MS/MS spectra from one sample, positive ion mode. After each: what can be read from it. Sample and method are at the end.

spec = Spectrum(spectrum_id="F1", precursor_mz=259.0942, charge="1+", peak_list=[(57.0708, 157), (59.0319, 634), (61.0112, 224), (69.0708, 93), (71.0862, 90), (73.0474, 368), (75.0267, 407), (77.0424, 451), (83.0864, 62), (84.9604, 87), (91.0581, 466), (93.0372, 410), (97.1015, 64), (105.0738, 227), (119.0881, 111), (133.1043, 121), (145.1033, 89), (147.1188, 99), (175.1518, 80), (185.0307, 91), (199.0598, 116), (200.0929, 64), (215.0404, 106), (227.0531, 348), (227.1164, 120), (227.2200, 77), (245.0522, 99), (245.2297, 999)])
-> Small ions: 97.1015 C7H13+, 83.0864 C6H11+, 71.0862 C5H11+. The spectrum may be mixed. It comes off at 8.1 min. CE 40.

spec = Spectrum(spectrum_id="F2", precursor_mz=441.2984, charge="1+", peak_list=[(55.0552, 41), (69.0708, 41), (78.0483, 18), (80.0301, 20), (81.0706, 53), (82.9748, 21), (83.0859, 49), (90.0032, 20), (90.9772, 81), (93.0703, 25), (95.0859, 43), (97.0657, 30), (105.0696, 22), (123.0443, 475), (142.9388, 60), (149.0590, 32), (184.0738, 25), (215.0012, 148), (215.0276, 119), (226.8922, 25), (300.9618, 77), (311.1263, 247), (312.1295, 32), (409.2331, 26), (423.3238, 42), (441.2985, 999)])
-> Small ions: 123.0443 C7H7O2+, 97.0657 C6H9O+, 95.0859 C7H11+, 93.0703 C7H9+, 83.0859 C6H11+, 81.0706 C6H9+. The spectrum may be mixed. It comes off at 8.1 min. CE 40.

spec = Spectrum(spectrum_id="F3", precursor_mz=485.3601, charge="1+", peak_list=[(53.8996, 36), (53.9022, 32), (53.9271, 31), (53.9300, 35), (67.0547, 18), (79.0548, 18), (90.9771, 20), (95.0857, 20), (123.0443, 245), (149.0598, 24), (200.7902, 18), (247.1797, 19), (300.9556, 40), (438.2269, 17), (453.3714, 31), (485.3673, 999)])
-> Small ions: 123.0443 C7H7O2+, 95.0857 C7H11+, 79.0548 C6H7+, 67.0547 C5H7+. The spectrum may be mixed. It comes off at 8.1 min. CE 40.

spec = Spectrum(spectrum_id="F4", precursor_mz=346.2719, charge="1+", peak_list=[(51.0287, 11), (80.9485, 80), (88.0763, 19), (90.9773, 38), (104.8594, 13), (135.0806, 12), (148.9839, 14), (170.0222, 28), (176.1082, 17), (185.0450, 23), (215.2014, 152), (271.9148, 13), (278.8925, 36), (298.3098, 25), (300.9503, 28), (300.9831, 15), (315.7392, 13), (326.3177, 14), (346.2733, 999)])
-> Tentative composition C20H37NNaO2+. This ion alone may not settle the call. It comes off at 8.1 min. CE 40.

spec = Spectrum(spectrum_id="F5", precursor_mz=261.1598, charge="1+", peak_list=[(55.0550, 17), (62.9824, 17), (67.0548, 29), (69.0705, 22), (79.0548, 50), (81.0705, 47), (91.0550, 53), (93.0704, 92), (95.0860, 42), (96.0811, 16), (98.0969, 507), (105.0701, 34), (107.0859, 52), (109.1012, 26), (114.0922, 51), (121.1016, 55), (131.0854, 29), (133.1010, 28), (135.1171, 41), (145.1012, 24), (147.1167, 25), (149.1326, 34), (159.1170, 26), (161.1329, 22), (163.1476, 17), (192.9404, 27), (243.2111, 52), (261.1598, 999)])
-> Likely formula C15H20N2O2 ([M+H]+, ion C15H21N2O2+). The spectrum may be mixed. It comes off at 8.1 min. CE 40.
Peaks:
  m/z 261.1598 C15H21N2O2+ precursor
  m/z 161.1329 C12H17+
  m/z 159.1170 C12H15+
  m/z 149.1326 C11H17+
  m/z 147.1167 C11H15+
  m/z 145.1012 C11H13+
  m/z 135.1171 C10H15+
  m/z 133.1010 C10H13+
  m/z 131.0854 C10H11+
  m/z 121.1016 C9H13+
  m/z 114.0922 C6H12NO+
  m/z 109.1012 C8H13+
  m/z 107.0859 C8H11+
  m/z 105.0701 C8H9+
  m/z 98.0969 C6H12N+
  m/z 95.0860 C7H11+
  m/z 93.0704 C7H9+
  m/z 91.0550 C7H7+
  m/z 81.0705 C6H9+
  m/z 79.0548 C6H7+
  m/z 69.0705 C5H9+
  m/z 67.0548 C5H7+

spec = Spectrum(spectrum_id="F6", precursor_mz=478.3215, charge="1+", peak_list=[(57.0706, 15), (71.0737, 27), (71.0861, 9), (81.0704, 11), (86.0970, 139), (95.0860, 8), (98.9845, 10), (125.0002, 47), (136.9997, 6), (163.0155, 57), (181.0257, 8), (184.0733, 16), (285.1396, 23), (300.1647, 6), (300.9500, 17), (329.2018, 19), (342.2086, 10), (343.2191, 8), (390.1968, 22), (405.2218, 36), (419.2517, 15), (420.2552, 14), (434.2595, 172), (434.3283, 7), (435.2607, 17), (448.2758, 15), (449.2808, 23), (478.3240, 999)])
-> Tentatively CCN=C1C=CC(=C(c2ccc(N(CC)CC)cc2)c2ccc(N(CC)CC)cc2)c2ccccc21 (C33H39N3, [M+H]+). It comes off at 8.1 min. CE 40.
Chance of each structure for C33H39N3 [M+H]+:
  CCN=C1C=CC(=C(c2ccc(N(CC)CC)cc2)c2ccc(N(CC)CC)cc2)c2ccccc21: 70%
  other: 30%
Peaks:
  m/z 478.3240 C33H40N3+ precursor
  m/z 448.2758 C31H34N3+ (C2H6 lost)
  m/z 434.2595 C30H32N3+ (C3H8 lost)
  m/z 343.2191 C24H27N2+
  m/z 329.2018 C23H25N2+
  m/z 285.1396 C20H17N2+
  m/z 95.0860 C7H11+
  m/z 86.0970 C5H12N+
  m/z 81.0704 C6H9+
  m/z 71.0861 C5H11+
  m/z 57.0706 C4H9+

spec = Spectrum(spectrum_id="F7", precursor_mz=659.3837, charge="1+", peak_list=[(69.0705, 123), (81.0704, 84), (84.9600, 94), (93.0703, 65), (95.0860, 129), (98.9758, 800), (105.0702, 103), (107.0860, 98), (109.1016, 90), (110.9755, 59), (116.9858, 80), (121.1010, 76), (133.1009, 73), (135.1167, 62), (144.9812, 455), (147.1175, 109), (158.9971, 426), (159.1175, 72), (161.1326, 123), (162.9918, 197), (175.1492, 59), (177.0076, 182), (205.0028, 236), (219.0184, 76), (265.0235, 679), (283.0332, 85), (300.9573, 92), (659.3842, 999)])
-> Small ions: 161.1326 C12H17+, 159.1175 C12H15+, 147.1175 C11H15+, 135.1167 C10H15+, 121.1010 C9H13+, 109.1016 C8H13+, 107.0860 C8H11+, 105.0702 C8H9+, 95.0860 C7H11+, 93.0703 C7H9+, 81.0704 C6H9+, 69.0705 C5H9+. It comes off at 8.1 min. CE 40.

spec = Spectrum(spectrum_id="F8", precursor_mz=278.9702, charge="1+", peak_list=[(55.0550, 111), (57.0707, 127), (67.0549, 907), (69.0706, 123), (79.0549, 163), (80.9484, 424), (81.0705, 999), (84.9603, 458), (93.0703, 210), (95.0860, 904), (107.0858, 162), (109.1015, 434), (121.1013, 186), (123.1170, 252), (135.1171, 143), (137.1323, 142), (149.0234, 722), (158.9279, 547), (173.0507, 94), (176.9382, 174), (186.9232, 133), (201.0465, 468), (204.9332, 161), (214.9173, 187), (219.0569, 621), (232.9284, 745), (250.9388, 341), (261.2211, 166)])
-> Losses from the precursor: C2H4 to 250.9388, C2H6O to 232.9284. Small ions: 69.0706 C5H9+, 67.0549 C5H7+, 57.0707 C4H9+, 55.0550 C4H7+. The spectrum may be mixed. It comes off at 8.1 min. CE 40.

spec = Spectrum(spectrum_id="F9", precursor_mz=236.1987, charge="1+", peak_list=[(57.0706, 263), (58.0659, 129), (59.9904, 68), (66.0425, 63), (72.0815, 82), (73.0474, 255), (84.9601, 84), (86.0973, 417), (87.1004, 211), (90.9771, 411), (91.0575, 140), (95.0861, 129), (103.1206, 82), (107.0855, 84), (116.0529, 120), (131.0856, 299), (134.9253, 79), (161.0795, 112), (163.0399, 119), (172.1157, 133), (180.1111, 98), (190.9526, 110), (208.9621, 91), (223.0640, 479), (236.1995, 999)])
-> Composition C13H27NNaO+; not identified further. This ion alone may not settle the call. It comes off at 8.1 min. CE 40.

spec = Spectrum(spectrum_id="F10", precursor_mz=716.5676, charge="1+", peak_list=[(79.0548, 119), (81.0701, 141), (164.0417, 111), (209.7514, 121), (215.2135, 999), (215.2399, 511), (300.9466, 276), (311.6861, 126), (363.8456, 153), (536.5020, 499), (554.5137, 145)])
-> Tentative composition C40H78NO9+. A better scan would help confirm this. Some main peaks are unassigned, so the spectrum may be mixed. It comes off at 8.1 min. CE 40.

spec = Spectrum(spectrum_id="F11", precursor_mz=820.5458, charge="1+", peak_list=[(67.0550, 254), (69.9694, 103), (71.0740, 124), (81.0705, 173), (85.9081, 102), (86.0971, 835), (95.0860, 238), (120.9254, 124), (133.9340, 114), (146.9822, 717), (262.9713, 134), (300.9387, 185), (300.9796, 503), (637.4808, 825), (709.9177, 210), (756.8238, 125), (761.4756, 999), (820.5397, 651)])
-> Losses from the precursor: C3H9N to 761.4756. Small ions: 95.0860 C7H11+, 86.0971 C5H12N+, 81.0705 C6H9+, 67.0550 C5H7+. It comes off at 8.1 min. CE 40.

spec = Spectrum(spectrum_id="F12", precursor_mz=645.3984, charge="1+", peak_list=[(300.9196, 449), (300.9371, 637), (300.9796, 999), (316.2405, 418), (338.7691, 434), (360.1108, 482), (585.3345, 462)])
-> Tentative composition C35H58NaO9+. A better scan would help confirm this. It comes off at 8.1 min. CE 40.

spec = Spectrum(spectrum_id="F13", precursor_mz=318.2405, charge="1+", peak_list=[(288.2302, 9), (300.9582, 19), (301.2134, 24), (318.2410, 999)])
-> Tentative composition C18H33NNaO2+. It comes off at 8.1 min. CE 40.
Chance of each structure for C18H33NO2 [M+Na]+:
  18-aminooctadeca-9,12-dienoic acid, NCCCCCC=CCC=CCCCCCCCC(=O)O: 6%
  CCCCCCCCCCCC=CC=CC(=O)C(N)CO (in silico): 5%
  other: 89%
Peaks:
  m/z 318.2410 C18H33NNaO2+ precursor
  m/z 301.2134 C18H30NaO2+ (NH3 lost)
  m/z 288.2302 C17H31NNaO+ (CH2O lost)

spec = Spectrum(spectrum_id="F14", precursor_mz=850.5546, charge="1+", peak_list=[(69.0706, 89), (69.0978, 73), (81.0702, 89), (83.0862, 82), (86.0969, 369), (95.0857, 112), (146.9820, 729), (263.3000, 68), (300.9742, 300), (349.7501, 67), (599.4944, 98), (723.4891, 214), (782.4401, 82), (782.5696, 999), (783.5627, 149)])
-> Small ions: 95.0857 C7H11+, 86.0969 C5H12N+, 83.0862 C6H11+, 81.0702 C6H9+, 69.0706 C5H9+. It comes off at 8.1 min. CE 40.

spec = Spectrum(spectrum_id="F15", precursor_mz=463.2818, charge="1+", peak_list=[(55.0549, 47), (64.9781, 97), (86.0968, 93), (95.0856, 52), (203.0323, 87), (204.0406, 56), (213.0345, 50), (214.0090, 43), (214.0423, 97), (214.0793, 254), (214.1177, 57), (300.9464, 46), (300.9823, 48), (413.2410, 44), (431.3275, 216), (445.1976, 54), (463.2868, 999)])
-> Small ions: 95.0856 C7H11+, 86.0968 C5H12N+, 55.0549 C4H7+. It comes off at 8.1 min. CE 40.

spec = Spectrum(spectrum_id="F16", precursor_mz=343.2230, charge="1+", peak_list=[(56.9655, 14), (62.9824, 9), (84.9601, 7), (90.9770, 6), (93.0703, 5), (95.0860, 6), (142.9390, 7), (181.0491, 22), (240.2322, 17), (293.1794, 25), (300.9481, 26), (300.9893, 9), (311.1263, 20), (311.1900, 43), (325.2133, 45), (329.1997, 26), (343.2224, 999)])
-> Tentative composition C17H31N2O5+. This spectrum alone may not be enough to confirm it. It comes off at 8.1 min. CE 40.

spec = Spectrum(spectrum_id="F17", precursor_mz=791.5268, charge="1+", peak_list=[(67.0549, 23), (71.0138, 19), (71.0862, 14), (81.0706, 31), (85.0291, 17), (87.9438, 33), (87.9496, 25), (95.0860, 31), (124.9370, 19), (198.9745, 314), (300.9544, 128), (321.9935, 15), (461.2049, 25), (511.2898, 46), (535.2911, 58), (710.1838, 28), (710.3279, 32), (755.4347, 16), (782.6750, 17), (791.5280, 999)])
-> Small ions: 95.0860 C7H11+, 85.0291 C4H5O2+, 81.0706 C6H9+, 67.0549 C5H7+. It comes off at 8.1 min. CE 40.

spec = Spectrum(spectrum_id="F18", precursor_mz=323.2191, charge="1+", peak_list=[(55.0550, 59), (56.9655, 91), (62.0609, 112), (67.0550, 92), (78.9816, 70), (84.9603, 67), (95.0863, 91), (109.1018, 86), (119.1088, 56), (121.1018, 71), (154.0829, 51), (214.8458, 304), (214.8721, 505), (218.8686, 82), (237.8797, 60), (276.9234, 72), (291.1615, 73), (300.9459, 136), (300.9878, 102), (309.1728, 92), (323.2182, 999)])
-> Composition C17H32NaO4+; not identified further. This ion alone may not settle the call. The spectrum may be mixed. It comes off at 8.1 min. CE 40.

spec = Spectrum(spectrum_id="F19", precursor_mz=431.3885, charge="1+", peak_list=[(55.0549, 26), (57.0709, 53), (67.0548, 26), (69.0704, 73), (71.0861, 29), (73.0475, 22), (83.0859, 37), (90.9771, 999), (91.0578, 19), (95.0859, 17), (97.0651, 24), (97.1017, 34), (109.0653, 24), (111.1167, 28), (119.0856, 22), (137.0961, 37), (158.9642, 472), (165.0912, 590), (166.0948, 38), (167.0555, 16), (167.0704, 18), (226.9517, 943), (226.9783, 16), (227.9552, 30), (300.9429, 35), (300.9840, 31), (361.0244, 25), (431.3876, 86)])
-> Composition C29H51O2+; not identified further. Some main peaks are unassigned, so the spectrum may be mixed. The spectrum may be mixed. It comes off at 8.1 min. CE 40.

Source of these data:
Source: Triticum aestivum
Mass spectrometer: Thermo Q Exactive HF-X Orbitrap
Sample: material: grain; strain: Zhoumai 22; method: positive polarity, C18; extract: 80% methanol; chromatography: Reversed phase; Thermo Hypersil GOLD C18 (100 x 2.1mm, 1.9um); cultivar: ZM22
Title: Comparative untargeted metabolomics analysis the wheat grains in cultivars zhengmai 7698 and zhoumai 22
